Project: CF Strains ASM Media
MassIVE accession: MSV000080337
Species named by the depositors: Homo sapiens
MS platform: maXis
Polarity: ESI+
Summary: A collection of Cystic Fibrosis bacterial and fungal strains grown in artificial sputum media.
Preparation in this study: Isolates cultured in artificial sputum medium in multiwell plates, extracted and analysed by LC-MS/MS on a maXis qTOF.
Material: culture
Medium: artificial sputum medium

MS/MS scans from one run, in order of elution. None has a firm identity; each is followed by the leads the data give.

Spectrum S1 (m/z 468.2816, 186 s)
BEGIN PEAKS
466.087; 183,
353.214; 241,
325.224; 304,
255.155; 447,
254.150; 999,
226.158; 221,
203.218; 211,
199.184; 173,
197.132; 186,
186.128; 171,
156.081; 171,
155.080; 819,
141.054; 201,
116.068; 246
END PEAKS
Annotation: No confident formula. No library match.

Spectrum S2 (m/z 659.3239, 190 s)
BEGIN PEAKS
659.320; 147 [C28H47N6O12+ (precursor)],
491.055; 134,
481.696; 136,
429.236; 470,
413.205; 156,
401.235; 274,
383.225; 231,
344.184; 371,
316.152; 332,
298.136; 466,
297.187; 182,
231.096; 999 [C9H15N2O5+],
211.141; 145 [C6H19N4O4+],
86.096; 151 [C5H12N+]
END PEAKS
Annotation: Best ion formula, uncertain: C28H47N6O12+.
Chance of each structure for C28H46N6O12 [M+H]+: 20% CCC(C)C(NC(=O)C(NC(=O)C(NC(=O)C(N)CC(=O)O)C(C)O)C(C)C)C(=O)N1CCCC1C(=O)NC(CC(=O)O)C(=O)O | 80% none of these

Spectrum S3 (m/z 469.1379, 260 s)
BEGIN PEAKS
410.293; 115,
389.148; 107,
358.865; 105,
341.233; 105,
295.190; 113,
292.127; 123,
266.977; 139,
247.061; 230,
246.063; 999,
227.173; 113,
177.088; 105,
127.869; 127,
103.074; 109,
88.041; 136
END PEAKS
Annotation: Best ion formula, uncertain: C26H18N6NaO2+. This ion alone may not settle the call.

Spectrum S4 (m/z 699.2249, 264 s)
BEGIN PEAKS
622.022; 142,
512.202; 159,
502.874; 164,
423.210; 142,
350.105; 164,
333.089; 999,
296.133; 159,
250.955; 145 [C4H3N4O5S2+],
192.041; 169 [C8H6N3O3+],
191.083; 227,
174.064; 145,
163.086; 164,
160.042; 291 [C6H10NO2S+],
106.063; 533
END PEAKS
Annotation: Best ion formula, uncertain: C32H39N6O8S2+.
Chance of each structure for C32H38N6O8S2 [M+H]+: 48% CC1(C)SC(C(NC(=O)C(N)c2ccccc2)C(=O)NC(C(=O)NC2C(=O)N3C2SC(C)(C)C3C(=O)O)c2ccccc2)NC1C(=O)O | 52% none of these

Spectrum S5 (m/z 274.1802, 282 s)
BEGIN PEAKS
258.148; 301 [C16H20NO2+ (CH4 lost)],
257.174; 143,
256.169; 451 [C17H22NO+ (H2O lost)],
198.091; 150,
186.090; 140 [C12H12NO+ (C5H12O lost)],
184.075; 179,
173.027; 100,
172.077; 216 [C11H10NO+],
161.070; 104,
160.071; 289,
159.067; 999,
158.061; 217 [C10H8NO+],
144.046; 210,
130.066; 411 [C9H8N+]
END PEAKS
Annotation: Ion C17H24NO2+, likely [M+H]+ of C17H23NO2; structure open. Class: Quinolines and derivatives.
Chance of each structure for C17H23NO2 [M+H]+: 13% 2-(8-hydroxyoctyl)-1H-quinolin-4-one, O=c1cc(CCCCCCCCO)[nH]c2ccccc12 | 7% 2-heptyl-1-methoxy-4(1H)-quinolinone, CCCCCCCc1cc(=O)c2ccccc2n1OC | 80% none of these

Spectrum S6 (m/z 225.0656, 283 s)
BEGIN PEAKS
222.016; 74,
207.055; 156 [C13H7N2O+ (H2O lost)],
181.063; 131,
180.062; 216,
179.060; 999 [C12H7N2+ (CH2O2 lost)],
171.056; 150 [C10H7N2O+ (C3H2O lost)],
170.061; 139 [C11H8NO+ (C2HNO lost)],
153.043; 165,
152.047; 298,
147.058; 85,
131.070; 127,
129.045; 111 [C8H5N2+ (C5H4O2 lost)],
120.043; 150,
90.939; 74
END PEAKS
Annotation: [M+H]+ of C13H8N2O2; best candidate, uncertain: phenazine-1-carboxylic acid, O=C(O)c1cccc2nc3ccccc3nc12.
Chance of each structure for C13H8N2O2 [M+H]+: 62% phenazine-1-carboxylic acid, O=C(O)c1cccc2nc3ccccc3nc12 | 4% phenazine-2-carboxylic acid, O=C(O)c1ccc2nc3ccccc3nc2c1 | 34% none of these

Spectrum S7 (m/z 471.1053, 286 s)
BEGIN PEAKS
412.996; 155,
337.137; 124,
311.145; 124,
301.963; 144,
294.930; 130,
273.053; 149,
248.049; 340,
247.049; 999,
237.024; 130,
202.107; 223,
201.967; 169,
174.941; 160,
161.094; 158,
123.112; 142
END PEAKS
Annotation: The ion is C26H16N4NaO4+. A better scan would help confirm this.

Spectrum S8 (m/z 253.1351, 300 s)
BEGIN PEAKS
235.119; 139,
220.096; 334,
219.092; 999 [C15H11N2+ (CH6O lost)],
208.098; 91,
205.077; 240 [C14H9N2+ (C2H8O lost)],
194.079; 126,
192.079; 89 [C14H10N+ (C2H7NO lost)],
179.067; 91,
172.946; 112,
167.070; 105,
150.047; 100,
126.958; 96,
99.030; 114,
53.978; 119
END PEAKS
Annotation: Ion C16H17N2O+, likely [M+H]+ of C16H16N2O; structure open. A better scan would help confirm this.
